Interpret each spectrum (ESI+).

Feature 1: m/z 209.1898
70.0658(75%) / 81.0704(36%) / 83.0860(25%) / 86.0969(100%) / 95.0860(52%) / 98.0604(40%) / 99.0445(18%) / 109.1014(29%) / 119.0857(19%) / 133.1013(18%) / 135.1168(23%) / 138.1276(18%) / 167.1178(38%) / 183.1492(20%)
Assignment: Small ions: 138.1276 C9H16N+, 135.1168 C10H15+, 109.1014 C8H13+, 95.0860 C7H11+, 83.0860 C6H11+, 81.0704 C6H9+. RT 666 s.

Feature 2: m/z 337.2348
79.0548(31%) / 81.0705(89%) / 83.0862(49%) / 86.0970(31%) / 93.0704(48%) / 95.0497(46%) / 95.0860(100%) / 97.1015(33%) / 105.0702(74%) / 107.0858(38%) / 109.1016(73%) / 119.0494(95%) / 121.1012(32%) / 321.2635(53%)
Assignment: Small ions: 121.1012 C9H13+, 109.1016 C8H13+, 107.0858 C8H11+, 105.0702 C8H9+, 97.1015 C7H13+, 95.0860 C7H11+, 95.0497 C6H7O+, 93.0704 C7H9+, 86.0970 C5H12N+, 83.0862 C6H11+, 81.0705 C6H9+, 79.0548 C6H7+. Commonly read as 86.0970 (leucine or isoleucine immonium), though other structures fit. RT 682 s.

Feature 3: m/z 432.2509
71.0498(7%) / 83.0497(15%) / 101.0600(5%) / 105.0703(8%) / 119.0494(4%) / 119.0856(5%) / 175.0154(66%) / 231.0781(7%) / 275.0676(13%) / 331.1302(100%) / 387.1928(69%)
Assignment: Small ions: 105.0703 C8H9+, 83.0497 C5H7O+, 71.0498 C4H7O+. Ranked ion formulas (unconfirmed): C21H39NO6P+ (score 0.47, explains 100%). RT 665 s.

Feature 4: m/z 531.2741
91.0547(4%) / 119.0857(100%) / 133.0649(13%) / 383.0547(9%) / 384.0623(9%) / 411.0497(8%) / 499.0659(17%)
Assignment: Ranked ion formulas (unconfirmed): C33H39O6+ (score 0.54, explains 46%). Assuming C33H39O6+: fragments: 133.0649 C9H9O+, 119.0857 C9H11+, 91.0547 C7H7+. RT 673 s.

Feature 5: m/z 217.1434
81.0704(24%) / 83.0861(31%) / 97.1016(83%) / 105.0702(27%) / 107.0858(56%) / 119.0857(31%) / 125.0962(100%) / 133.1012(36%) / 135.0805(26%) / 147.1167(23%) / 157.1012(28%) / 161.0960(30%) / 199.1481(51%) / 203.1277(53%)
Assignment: Tentatively the lipid MG 8:0;O (C11H22O5, [M+H-H2O]+). RT 662 s.
Peak formulas, by exact mass: m/z 81.0704 C6H9+ | m/z 83.0861 C6H11+ | m/z 97.1016 C7H13+ | m/z 105.0702 C8H9+ | m/z 107.0858 C8H11+ | m/z 119.0857 C9H11+ | m/z 125.0962 C8H13O+ | m/z 133.1012 C10H13+ | m/z 135.0805 C9H11O+ | m/z 203.1277 C10H19O4+

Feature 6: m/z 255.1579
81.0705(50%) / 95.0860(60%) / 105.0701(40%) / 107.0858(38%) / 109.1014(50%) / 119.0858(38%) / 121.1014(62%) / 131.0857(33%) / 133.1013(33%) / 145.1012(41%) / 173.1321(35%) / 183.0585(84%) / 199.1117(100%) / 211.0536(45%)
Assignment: Losses from the precursor: C6H10O4 to 109.1014. Small ions: 133.1013 C10H13+, 121.1014 C9H13+, 119.0858 C9H11+, 109.1014 C8H13+, 107.0858 C8H11+, 105.0701 C8H9+, 95.0860 C7H11+, 81.0705 C6H9+. RT 670 s.

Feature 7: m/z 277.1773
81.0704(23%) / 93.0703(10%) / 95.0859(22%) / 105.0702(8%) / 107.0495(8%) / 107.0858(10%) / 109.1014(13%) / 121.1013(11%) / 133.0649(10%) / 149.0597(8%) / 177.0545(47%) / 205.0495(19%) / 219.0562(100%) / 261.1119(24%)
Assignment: Composition C15H26NaO3+; not identified further. A better scan would help confirm this. Some main peaks are unassigned, so the spectrum may be mixed. RT 664 s.

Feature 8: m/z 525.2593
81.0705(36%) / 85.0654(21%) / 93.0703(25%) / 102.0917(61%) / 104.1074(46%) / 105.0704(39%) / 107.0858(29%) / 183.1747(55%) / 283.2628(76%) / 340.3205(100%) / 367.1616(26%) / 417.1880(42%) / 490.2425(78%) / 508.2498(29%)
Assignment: Small ions: 107.0858 C8H11+, 105.0704 C8H9+, 104.1074 C5H14NO+, 102.0917 C5H12NO+, 93.0703 C7H9+, 85.0654 C5H9O+, 81.0705 C6H9+. Commonly read as 104.1074 (choline), though other structures fit. RT 684 s.

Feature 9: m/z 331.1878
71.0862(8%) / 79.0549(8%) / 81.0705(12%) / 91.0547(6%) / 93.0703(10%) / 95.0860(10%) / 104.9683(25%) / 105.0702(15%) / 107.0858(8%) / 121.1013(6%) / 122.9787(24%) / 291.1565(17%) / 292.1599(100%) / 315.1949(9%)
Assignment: Composition C18H28NaO4+; not identified further. This ion alone may not settle the call. Some main peaks are unassigned, so the spectrum may be mixed. RT 683 s.

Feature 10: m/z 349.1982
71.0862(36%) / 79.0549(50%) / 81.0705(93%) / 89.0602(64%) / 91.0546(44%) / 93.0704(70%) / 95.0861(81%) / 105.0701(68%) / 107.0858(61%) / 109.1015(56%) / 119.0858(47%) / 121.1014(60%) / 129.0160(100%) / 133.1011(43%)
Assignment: Small ions: 133.1011 C10H13+, 121.1014 C9H13+, 119.0858 C9H11+, 109.1015 C8H13+, 107.0858 C8H11+, 105.0701 C8H9+, 95.0861 C7H11+, 93.0704 C7H9+, 91.0546 C7H7+, 89.0602 C4H9O2+, 81.0705 C6H9+, 79.0549 C6H7+, 71.0862 C5H11+. Commonly read as 91.0546 (benzyl or tropylium), 89.0602 (polyethylene glycol unit), though other structures fit. Ranked ion formulas (unconfirmed): C18H30NaO5+ (score 0.18, explains 100%). RT 676 s.

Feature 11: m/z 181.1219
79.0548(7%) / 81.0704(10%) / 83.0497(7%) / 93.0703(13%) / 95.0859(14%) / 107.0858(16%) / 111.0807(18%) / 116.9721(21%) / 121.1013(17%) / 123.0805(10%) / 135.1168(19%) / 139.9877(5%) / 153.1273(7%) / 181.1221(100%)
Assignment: C11H17O2+; most likely C11H16O2 as [M+H]+. No structure assigned. RT 663 s.
Peak formulas, by exact mass: m/z 79.0548 C6H7+ | m/z 81.0704 C6H9+ | m/z 83.0497 C5H7O+ | m/z 93.0703 C7H9+ | m/z 95.0859 C7H11+ | m/z 107.0858 C8H11+ | m/z 111.0807 C7H11O+ | m/z 121.1013 C9H13+ | m/z 123.0805 C8H11O+ | m/z 135.1168 C10H15+ | m/z 153.1273 C10H17O+ | m/z 181.1221 C11H17O2+ (precursor)

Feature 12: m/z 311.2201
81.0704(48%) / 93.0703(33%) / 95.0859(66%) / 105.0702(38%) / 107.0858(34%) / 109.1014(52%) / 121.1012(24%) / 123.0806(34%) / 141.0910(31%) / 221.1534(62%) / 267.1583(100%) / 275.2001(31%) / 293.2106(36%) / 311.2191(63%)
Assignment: Losses from the precursor: H2O to 293.2106, 2 H2O to 275.2001. Small ions: 141.0910 C8H13O2+, 123.0806 C8H11O+, 121.1012 C9H13+, 109.1014 C8H13+, 107.0858 C8H11+, 105.0702 C8H9+, 95.0859 C7H11+, 93.0703 C7H9+, 81.0704 C6H9+. RT 675 s.

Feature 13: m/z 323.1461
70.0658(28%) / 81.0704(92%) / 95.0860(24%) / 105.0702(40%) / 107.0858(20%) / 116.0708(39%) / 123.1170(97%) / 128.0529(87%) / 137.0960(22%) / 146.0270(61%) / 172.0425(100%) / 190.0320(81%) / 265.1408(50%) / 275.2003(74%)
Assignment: Small ions: 137.0960 C9H13O+, 123.1170 C9H15+, 116.0708 C5H10NO2+, 107.0858 C8H11+, 105.0702 C8H9+, 95.0860 C7H11+, 81.0704 C6H9+, 70.0658 C4H8N+. Commonly read as 70.0658 (proline immonium), though other structures fit. Ranked ion formulas (unconfirmed): C13H27N2O3S2+ (score 0.20, explains 83%). RT 663 s.

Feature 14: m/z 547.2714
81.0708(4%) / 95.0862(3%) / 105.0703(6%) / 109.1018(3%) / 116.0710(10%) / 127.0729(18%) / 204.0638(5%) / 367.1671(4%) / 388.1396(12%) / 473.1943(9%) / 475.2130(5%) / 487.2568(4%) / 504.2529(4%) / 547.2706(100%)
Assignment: Small ions: 116.0710 C5H10NO2+, 109.1018 C8H13+, 105.0703 C8H9+, 95.0862 C7H11+. RT 685 s.

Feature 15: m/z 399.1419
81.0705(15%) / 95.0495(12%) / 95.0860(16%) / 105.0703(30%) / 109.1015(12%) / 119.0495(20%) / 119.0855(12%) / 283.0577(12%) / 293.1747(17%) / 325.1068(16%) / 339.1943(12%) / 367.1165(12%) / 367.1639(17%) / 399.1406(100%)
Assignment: Losses from the precursor: CH4O to 367.1165. Small ions: 119.0855 C9H11+, 109.1015 C8H13+, 105.0703 C8H9+, 95.0860 C7H11+, 95.0495 C6H7O+, 81.0705 C6H9+. RT 678 s.

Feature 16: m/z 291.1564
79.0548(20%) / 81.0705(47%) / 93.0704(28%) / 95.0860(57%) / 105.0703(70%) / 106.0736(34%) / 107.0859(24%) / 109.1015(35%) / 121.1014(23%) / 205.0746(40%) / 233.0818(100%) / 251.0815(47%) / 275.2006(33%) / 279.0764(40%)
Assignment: C15H24NaO4+; most likely C15H24O4 as [M+Na]+. No structure assigned. A better scan would help confirm this. RT 685 s.
Peak formulas, by exact mass: m/z 79.0548 C6H7+ | m/z 81.0705 C6H9+ | m/z 93.0704 C7H9+ | m/z 95.0860 C7H11+ | m/z 105.0703 C8H9+ | m/z 107.0859 C8H11+ | m/z 109.1015 C8H13+ | m/z 121.1014 C9H13+

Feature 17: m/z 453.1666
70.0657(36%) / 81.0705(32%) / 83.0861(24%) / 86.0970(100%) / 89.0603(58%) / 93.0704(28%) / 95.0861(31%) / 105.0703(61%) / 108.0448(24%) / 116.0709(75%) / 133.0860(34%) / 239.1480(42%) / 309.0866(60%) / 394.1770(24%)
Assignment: Small ions: 133.0860 C6H13O3+, 116.0709 C5H10NO2+, 108.0448 C6H6NO+, 105.0703 C8H9+, 95.0861 C7H11+, 93.0704 C7H9+, 89.0603 C4H9O2+, 86.0970 C5H12N+, 83.0861 C6H11+, 81.0705 C6H9+, 70.0657 C4H8N+. Commonly read as 133.0860 (polyethylene glycol unit), 89.0603 (polyethylene glycol unit), 86.0970 (leucine or isoleucine immonium), though other structures fit. Ranked ion formulas (unconfirmed): C19H30N2NaO7S+ (score 0.10, explains 95%). RT 674 s.

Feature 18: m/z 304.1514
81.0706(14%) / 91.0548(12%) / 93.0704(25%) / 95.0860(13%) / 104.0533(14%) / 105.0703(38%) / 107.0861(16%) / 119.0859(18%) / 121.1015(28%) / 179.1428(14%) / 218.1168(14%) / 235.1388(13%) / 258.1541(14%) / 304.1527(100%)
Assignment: Best ion formula, uncertain: C15H23NNaO4+. This ion alone may not settle the call. RT 685 s.
Peak formulas, by exact mass: m/z 81.0706 C6H9+ | m/z 91.0548 C7H7+ | m/z 93.0704 C7H9+ | m/z 95.0860 C7H11+ | m/z 105.0703 C8H9+ | m/z 107.0861 C8H11+ | m/z 119.0859 C9H11+ | m/z 121.1015 C9H13+ | m/z 179.1428 C12H19O+ | m/z 304.1527 C15H23NNaO4+ (precursor)

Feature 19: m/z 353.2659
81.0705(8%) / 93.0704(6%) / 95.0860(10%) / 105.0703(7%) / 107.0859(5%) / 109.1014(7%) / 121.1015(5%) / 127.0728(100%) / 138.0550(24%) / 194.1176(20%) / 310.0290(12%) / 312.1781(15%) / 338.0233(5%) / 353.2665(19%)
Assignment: Small ions: 138.0550 C7H8NO2+, 109.1014 C8H13+, 105.0703 C8H9+, 95.0860 C7H11+, 93.0704 C7H9+, 81.0705 C6H9+. RT 681 s.

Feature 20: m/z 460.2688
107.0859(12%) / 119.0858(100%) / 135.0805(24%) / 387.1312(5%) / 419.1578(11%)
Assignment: Ranked ion formulas (unconfirmed): C26H38NO6+ (score 0.64, explains 88%). Assuming C26H38NO6+: main product ions: 135.0805 C9H11O+, 119.0858 C9H11+, 107.0859 C8H11+. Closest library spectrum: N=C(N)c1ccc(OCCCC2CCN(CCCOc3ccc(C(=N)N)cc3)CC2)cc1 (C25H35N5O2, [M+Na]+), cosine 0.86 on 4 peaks; too weak to name it. RT 687 s.

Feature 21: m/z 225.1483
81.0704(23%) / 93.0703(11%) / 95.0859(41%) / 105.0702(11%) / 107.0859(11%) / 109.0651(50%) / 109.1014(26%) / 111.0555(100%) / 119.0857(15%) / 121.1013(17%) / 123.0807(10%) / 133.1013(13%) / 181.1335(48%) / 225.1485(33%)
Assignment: C13H21O3+; most likely C13H20O3 as [M+H]+. No structure assigned. RT 663 s.
Peak formulas, by exact mass: m/z 81.0704 C6H9+ | m/z 93.0703 C7H9+ | m/z 95.0859 C7H11+ | m/z 105.0702 C8H9+ | m/z 107.0859 C8H11+ | m/z 109.0651 C7H9O+ | m/z 109.1014 C8H13+ | m/z 119.0857 C9H11+ | m/z 121.1013 C9H13+ | m/z 123.0807 C8H11O+ | m/z 133.1013 C10H13+ | m/z 225.1485 C13H21O3+ (precursor)

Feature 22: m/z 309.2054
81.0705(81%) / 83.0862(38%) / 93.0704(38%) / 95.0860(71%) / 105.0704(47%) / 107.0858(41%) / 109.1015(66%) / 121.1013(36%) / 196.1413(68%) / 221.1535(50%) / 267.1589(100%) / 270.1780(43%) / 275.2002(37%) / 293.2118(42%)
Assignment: Losses from the precursor: C3H6 to 267.1589. Small ions: 121.1013 C9H13+, 109.1015 C8H13+, 107.0858 C8H11+, 105.0704 C8H9+, 95.0860 C7H11+, 93.0704 C7H9+, 83.0862 C6H11+, 81.0705 C6H9+. RT 684 s.

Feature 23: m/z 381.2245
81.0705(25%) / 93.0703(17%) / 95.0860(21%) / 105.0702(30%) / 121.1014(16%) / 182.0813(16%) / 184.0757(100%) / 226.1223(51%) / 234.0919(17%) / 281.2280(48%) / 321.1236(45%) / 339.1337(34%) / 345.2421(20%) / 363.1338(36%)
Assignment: Small ions: 121.1014 C9H13+, 105.0702 C8H9+, 95.0860 C7H11+, 93.0703 C7H9+, 81.0705 C6H9+. RT 666 s.

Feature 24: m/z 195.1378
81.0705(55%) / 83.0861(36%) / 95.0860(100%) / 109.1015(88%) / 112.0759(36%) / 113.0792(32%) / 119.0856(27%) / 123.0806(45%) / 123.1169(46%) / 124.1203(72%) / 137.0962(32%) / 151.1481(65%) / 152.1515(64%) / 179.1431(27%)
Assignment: Losses from the precursor: CO2 to 151.1481. Small ions: 151.1481 C11H19+, 137.0962 C9H13O+, 123.1169 C9H15+, 123.0806 C8H11O+, 119.0856 C9H11+, 109.1015 C8H13+, 95.0860 C7H11+, 83.0861 C6H11+, 81.0705 C6H9+. RT 665 s.

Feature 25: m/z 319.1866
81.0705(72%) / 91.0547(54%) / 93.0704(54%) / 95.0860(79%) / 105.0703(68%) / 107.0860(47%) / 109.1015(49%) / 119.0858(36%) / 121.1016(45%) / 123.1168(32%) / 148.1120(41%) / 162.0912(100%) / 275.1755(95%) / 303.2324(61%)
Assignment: Small ions: 123.1168 C9H15+, 121.1016 C9H13+, 119.0858 C9H11+, 109.1015 C8H13+, 107.0860 C8H11+, 105.0703 C8H9+, 95.0860 C7H11+, 93.0704 C7H9+, 91.0547 C7H7+, 81.0705 C6H9+. Commonly read as 91.0547 (benzyl or tropylium), though other structures fit. RT 676 s.

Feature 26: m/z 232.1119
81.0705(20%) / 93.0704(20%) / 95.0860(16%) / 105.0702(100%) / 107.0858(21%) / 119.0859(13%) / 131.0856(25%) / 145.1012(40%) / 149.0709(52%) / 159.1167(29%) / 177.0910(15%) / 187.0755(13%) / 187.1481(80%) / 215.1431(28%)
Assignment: Small ions: 107.0858 C8H11+, 105.0702 C8H9+, 95.0860 C7H11+, 93.0704 C7H9+, 81.0705 C6H9+. RT 683 s.

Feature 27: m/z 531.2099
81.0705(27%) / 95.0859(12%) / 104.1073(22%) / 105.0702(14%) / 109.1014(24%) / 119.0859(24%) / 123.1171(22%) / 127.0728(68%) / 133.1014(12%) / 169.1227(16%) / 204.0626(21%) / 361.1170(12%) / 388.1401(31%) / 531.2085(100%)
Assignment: Small ions: 169.1227 C10H17O2+, 133.1014 C10H13+, 123.1171 C9H15+, 119.0859 C9H11+, 109.1014 C8H13+, 105.0702 C8H9+, 104.1073 C5H14NO+, 95.0859 C7H11+, 81.0705 C6H9+. Commonly read as 104.1073 (choline), though other structures fit. RT 686 s.

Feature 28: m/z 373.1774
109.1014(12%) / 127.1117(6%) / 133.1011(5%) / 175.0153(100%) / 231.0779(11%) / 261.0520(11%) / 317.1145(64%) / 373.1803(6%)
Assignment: Best ion formula, uncertain: C20H30KO4+. This ion alone may not settle the call. RT 665 s.
Peak formulas, by exact mass: m/z 109.1014 C8H13+ | m/z 127.1117 C8H15O+ | m/z 133.1011 C10H13+ | m/z 175.0153 C8H8KO2+ | m/z 231.0779 C12H16KO2+ | m/z 373.1803 C20H30KO4+ (precursor)

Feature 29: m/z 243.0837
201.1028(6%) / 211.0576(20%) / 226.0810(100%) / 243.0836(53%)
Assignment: C15H15OS+; most likely C15H14OS as [M+H]+. No structure assigned. RT 682 s.
Peak formulas, by exact mass: m/z 211.0576 C14H11S+ | m/z 226.0810 C15H14S+• | m/z 243.0836 C15H15OS+ (precursor)
Structure candidates for C15H14OS [M+H]+, most likely first: 10% 9,9-dimethylthioxanthene 10-oxide, CC1(C)c2ccccc2S(=O)c2ccccc21 | 7% 2,7-dimethyl-9H-thioxanthene 10-oxide, Cc1ccc2c(c1)Cc1cc(C)ccc1S2=O | 4% 2-ethyl-8-methyldibenzothiophene 5-oxide, CCc1ccc2c(c1)-c1cc(C)ccc1S2=O | 4% 1,2-dimethyl-9H-thioxanthene 10-oxide, Cc1ccc2c(c1C)Cc1ccccc1S2=O | 75% not listed

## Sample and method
Organism listed for the study: Streptomyces
MS platform: Q Exactive
Study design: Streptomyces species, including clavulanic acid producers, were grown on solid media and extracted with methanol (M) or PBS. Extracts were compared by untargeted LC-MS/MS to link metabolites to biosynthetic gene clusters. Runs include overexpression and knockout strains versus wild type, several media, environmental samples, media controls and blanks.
Extract: methanol
Study: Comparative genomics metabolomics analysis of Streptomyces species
